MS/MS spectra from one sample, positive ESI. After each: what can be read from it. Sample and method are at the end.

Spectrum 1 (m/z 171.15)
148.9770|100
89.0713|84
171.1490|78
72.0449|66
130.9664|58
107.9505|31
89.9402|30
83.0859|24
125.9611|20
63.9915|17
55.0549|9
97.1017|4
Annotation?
By mass alone: 89.0713 C3H9N2O+, 83.0859 C6H11+, 72.0449 C3H6NO+. No formula scored well. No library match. Elutes at 2.2 min.

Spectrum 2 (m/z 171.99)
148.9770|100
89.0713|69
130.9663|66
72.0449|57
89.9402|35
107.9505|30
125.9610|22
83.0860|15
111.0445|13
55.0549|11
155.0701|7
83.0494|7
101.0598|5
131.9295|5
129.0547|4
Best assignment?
Likely inorganic or metal-containing ion. (p = 0.80). Elutes at 2.2 min.

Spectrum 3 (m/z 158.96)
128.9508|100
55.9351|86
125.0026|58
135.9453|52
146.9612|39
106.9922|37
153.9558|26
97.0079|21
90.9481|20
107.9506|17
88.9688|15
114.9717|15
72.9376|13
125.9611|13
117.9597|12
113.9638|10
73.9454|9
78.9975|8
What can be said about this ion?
Likely inorganic or metal-containing ion. (p = 0.80). Elutes at 2.3 min.

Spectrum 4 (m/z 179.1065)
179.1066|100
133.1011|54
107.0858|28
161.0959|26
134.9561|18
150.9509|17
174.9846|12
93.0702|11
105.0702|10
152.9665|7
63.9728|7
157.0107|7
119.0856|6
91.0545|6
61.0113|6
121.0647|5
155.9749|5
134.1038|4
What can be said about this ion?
By mass alone: 107.0858 C8H11+, 105.0702 C8H9+, 93.0702 C7H9+. No formula scored well. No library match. Elutes at 2.3 min.

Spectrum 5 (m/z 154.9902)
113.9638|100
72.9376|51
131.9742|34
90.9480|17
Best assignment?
Likely inorganic or metal-containing ion. (p = 0.80). Elutes at 2.3 min.

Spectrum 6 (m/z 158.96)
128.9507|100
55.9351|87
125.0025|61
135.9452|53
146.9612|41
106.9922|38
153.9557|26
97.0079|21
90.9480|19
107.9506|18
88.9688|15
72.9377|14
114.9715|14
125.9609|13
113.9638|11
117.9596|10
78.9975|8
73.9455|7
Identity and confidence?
Likely inorganic or metal-containing ion. (p = 0.80). Elutes at 2.4 min.

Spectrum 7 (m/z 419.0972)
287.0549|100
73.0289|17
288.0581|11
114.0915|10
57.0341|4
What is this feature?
By mass alone: 114.0915 C6H12NO+, 73.0289 C3H5O2+. No formula scored well. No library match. Elutes at 2.3 min.

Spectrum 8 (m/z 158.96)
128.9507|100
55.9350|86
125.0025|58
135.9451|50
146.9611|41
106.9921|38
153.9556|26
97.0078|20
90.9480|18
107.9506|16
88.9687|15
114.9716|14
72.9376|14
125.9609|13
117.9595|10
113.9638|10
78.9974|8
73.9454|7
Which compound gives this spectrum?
Likely inorganic or metal-containing ion. (p = 0.80). Elutes at 2.2 min.

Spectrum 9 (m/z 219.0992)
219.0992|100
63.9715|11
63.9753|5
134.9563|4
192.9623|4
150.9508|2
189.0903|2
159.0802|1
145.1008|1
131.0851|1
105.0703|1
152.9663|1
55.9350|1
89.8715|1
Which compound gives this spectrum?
By mass alone: 131.0851 C10H11+, 105.0703 C8H9+. No formula scored well. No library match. Elutes at 2.2 min.

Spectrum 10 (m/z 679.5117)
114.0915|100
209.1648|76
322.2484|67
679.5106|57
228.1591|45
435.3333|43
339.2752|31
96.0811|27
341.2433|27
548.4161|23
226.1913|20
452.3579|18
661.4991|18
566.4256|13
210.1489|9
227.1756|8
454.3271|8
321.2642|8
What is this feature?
By mass alone: 114.0915 C6H12NO+, 96.0811 C6H10N+. No formula scored well. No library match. Elutes at 2.3 min.

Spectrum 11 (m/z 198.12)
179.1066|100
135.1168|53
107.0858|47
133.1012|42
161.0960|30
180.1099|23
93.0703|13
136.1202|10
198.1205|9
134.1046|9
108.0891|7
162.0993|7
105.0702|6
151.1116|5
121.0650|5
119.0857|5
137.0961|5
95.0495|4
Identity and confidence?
[M+H]+ of C11H16O3, probably Loliolide, CC1(C)CC(O)CC2(C)OC(=O)C=C12. Likely class: Benzofurans. What was isolated is the M+1 isotope of that ion. (p = 0.79). Elutes at 2.3 min.

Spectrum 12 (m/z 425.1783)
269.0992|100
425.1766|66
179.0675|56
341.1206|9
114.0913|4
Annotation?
Tentative composition C24H26NO6+. What was isolated is the M+1 isotope of that ion. Elutes at 2.2 min.

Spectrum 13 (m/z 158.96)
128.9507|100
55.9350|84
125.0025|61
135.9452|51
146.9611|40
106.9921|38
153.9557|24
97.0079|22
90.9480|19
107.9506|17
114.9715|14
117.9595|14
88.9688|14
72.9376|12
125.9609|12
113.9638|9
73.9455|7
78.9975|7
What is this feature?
Likely inorganic or metal-containing ion. (p = 0.80). Elutes at 2.4 min.

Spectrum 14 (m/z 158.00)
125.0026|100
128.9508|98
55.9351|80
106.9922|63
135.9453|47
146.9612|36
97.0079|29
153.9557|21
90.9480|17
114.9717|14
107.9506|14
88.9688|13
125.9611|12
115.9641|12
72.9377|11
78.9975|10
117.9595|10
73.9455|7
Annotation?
Likely inorganic or metal-containing ion. (p = 0.80). Elutes at 2.4 min.

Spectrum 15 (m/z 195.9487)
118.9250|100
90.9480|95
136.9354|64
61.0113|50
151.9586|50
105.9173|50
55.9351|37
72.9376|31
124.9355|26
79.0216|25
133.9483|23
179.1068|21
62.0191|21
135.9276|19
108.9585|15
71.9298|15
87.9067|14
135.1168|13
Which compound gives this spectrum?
Likely inorganic or metal-containing ion. (p = 0.80). Elutes at 2.2 min.

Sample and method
Organism: Euphorbiaceae
Acquired on: Q-Exactive Plus
Study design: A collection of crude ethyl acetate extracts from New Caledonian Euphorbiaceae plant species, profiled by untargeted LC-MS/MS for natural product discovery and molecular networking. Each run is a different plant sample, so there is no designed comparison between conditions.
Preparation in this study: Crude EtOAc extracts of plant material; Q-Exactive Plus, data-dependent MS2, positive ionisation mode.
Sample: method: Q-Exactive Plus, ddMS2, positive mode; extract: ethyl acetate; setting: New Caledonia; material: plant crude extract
Project: New Caledonian Euphorbiaceae part1
Repository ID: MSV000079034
